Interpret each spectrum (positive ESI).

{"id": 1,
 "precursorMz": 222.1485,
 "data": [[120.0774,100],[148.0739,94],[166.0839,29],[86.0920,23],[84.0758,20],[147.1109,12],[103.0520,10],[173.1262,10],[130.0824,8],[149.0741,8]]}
Best ion formula, uncertain: C13H20NO2+. Some main peaks are unassigned, so the spectrum may be mixed. tR 1.5 min.

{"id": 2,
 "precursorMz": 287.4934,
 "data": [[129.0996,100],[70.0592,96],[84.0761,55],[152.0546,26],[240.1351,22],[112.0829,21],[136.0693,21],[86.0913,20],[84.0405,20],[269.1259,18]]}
Unassigned. tR 1.5 min.

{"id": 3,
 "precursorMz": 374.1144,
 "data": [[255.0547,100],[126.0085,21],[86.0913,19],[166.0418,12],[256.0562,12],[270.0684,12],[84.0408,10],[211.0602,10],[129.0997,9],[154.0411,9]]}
[M+H]+ of C13H19N5O6S; best candidate, uncertain: CC(N)C(NC(=O)C(=NOC(C)(C)C(=O)O)c1csc(N)n1)C(=O)O. tR 1.5 min.
Chance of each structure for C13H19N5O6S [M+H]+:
- CC(N)C(NC(=O)C(=NOC(C)(C)C(=O)O)c1csc(N)n1)C(=O)O: 0.53
- not listed: 0.47
Fragment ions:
- 166.0418: C7H8N3S+
- 255.0547: C9H11N4O3S+

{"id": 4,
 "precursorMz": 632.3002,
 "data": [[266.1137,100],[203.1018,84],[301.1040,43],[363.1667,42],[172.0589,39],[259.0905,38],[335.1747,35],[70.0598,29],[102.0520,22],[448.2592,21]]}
Unassigned. tR 3.4 min.

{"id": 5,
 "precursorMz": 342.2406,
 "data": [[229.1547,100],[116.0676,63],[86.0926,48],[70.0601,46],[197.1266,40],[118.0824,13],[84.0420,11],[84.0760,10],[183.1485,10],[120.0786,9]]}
Likely diprotin A, CCC(C)C(N)C(=O)N1CCCC1C(=O)NC(C(=O)O)C(C)CC or a close isomer (C17H31N3O4, [M+H]+). Some main peaks are unassigned, so the spectrum may be mixed. tR 3.7 min.

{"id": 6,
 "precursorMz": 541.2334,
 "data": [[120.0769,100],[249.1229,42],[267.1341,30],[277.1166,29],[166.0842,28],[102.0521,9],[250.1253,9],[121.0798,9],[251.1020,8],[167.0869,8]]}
Ion C24H37N4O8S+, likely [M+H]+ of C24H36N4O8S; structure open. This scan alone may not settle the call. tR 3.9 min.
Chance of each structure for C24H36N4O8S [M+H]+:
- CSCCC(NC(=O)C(CC(C)C)NC(=O)C(Cc1ccc(O)cc1)NC(=O)C(N)CC(=O)O)C(=O)O (in silico): 0.07
- CCC(C)C(NC(=O)C(Cc1ccc(O)cc1)NC(=O)C(N)CC(=O)O)C(=O)NC(CCSC)C(=O)O (in silico): 0.06
- not listed: 0.87
Fragment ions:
- 249.1229: C13H17N2O3+
- 251.1020: C12H15N2O4+
- 267.1341: C13H19N2O4+
- 277.1166: C14H17N2O4+

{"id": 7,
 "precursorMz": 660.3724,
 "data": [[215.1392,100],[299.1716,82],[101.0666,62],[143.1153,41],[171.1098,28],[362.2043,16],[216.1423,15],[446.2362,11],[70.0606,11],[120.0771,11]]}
Best ion formula, uncertain: C32H50N7O8+. The call may need more than this one scan. tR 4.5 min.
Fragment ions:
- 215.1392: C10H19N2O3+
- 299.1716: C13H23N4O4+

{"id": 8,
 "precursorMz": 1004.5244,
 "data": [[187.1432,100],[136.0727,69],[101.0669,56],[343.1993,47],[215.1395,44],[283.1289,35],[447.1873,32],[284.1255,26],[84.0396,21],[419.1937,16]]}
Not annotated. tR 7.3 min.

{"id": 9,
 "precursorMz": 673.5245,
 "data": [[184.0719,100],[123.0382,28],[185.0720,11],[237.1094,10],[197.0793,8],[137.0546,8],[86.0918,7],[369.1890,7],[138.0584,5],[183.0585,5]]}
Likely the lipid SM 32:2;O2 (C37H73N2O6P, [M+H]+). This scan alone may not settle the call. tR 10.2 min.
Fragment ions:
- 184.0719: C5H15NO4P+

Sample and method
Species: Homo sapiens
MS platform: maXis
Run details: extract: ethyl acetate and methanol; clinical group: cystic fibrosis; method: Bruker maXis Impact II, C18 reversed-phase LC-MS/MS; material: sputum
Project: Longitudinal CF Sputum Samples
Keywords: Cystic Fibrosis
